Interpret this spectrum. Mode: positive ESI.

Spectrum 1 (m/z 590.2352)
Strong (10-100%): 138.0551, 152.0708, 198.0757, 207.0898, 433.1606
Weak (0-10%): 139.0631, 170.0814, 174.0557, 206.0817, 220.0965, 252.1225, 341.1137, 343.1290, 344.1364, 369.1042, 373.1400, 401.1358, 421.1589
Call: Formula candidates: C28H36N3O11+, score 0.17. Small ions: 152.0708 C8H10NO2+, 138.0551 C7H8NO2+. RT = 159 s

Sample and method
Source: Cucumis melo
Mass spectrometer: Q Exactive
Treatment: Pseudomonas 3610
Material: leaf 6
Dataset: bacterized plants
Repository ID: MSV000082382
